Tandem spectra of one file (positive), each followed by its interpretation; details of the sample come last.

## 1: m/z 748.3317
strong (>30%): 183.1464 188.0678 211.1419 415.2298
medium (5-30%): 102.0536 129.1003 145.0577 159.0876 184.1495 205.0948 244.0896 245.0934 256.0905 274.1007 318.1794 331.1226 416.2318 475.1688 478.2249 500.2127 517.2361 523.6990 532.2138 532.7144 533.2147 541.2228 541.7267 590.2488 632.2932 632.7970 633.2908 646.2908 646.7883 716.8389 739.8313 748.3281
By mass alone: 102.0536 C4H8NO2+. No formula scored well. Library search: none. Retention 3.3 min.

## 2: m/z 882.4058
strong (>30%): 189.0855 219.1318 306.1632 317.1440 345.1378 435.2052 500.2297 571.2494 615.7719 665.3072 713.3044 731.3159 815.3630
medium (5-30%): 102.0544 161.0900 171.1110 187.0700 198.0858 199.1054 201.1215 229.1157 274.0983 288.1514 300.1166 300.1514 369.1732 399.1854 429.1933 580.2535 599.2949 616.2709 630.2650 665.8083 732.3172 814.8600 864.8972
By mass alone: 102.0544 C4H8NO2+. No formula scored well. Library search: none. Retention 3.1 min.

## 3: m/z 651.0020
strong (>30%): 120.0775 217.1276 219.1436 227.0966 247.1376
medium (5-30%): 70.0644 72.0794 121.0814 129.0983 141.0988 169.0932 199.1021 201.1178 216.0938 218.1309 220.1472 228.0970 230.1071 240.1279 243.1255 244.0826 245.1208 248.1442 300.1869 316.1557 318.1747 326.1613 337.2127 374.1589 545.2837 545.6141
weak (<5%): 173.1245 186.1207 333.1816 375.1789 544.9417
By mass alone: 72.0794 C4H10N+, 70.0644 C4H8N+. No formula scored well. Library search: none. Retention 4.1 min.

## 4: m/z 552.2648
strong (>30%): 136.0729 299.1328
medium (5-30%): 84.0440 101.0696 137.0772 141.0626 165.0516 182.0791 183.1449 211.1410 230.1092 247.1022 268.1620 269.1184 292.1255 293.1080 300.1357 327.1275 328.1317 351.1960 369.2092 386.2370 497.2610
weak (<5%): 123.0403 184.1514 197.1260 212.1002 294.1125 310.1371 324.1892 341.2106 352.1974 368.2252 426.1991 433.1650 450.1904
By mass alone: 101.0696 C4H9N2O+, 84.0440 C4H6NO+. No formula scored well. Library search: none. Retention 3.6 min.

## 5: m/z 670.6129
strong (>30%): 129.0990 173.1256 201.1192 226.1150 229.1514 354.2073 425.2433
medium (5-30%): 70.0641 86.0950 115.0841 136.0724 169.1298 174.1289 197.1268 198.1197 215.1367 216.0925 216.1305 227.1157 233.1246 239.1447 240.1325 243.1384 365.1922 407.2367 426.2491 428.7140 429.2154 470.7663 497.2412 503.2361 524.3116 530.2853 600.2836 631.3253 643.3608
By mass alone: 86.0950 C5H12N+, 70.0641 C4H8N+. No formula scored well. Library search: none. Retention 3.6 min.

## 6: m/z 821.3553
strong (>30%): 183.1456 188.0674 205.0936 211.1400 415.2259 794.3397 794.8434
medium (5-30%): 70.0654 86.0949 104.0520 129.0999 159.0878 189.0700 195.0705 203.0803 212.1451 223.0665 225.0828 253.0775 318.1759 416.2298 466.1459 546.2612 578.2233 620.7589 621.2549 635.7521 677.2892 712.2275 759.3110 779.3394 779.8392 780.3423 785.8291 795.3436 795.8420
Neutral losses: HCN to 794.3397, C2H2O to 779.3394. By mass alone: 70.0654 C4H8N+. No formula scored well. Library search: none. Retention 3.6 min.

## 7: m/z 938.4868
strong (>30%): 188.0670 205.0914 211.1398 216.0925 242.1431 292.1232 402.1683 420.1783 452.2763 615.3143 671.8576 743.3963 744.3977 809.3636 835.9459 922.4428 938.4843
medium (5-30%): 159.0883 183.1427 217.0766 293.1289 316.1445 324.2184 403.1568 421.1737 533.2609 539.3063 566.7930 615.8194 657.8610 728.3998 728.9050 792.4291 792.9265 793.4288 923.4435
Neutral losses: C6H10O4 to 792.4291. No formula scored well. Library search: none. Retention 4.6 min.

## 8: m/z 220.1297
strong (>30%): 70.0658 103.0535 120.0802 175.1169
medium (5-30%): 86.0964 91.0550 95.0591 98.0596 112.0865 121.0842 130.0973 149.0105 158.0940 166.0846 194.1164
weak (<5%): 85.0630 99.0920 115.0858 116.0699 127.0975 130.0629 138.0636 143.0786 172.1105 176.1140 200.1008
By mass alone: 86.0964 C5H12N+, 70.0658 C4H8N+. Candidate ion formulas, none certain: C8H18N3O4+, score 0.10. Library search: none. Retention 2.9 min.

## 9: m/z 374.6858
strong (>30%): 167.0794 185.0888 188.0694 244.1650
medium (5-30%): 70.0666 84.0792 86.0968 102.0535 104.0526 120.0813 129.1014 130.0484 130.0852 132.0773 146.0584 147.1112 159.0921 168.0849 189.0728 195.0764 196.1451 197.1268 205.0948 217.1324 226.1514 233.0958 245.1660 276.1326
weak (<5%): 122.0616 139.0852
By mass alone: 120.0813 C8H10N+, 102.0535 C4H8NO2+, 86.0968 C5H12N+. No formula scored well. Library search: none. Retention 3.1 min.

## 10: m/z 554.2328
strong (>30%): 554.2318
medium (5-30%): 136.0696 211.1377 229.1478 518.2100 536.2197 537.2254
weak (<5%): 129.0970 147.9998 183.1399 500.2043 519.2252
Neutral losses: H2O to 536.2197, 2 H2O to 518.2100. No formula scored well. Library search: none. Retention 4.1 min.

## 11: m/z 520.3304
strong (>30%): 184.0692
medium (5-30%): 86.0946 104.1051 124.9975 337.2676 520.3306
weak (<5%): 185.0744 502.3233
Ion formula probably C24H50NNaO7P+. The selected precursor is its M+2 isotope peak. Retention 6.3 min.

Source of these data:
Organism or sample type: Mus musculus
Mass spectrometer: impact
Study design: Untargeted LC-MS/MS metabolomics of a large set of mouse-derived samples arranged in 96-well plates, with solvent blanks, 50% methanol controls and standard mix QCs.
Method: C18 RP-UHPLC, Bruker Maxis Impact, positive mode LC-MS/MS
Tags: GNPS, Metabolomics, mus musculus
Accession: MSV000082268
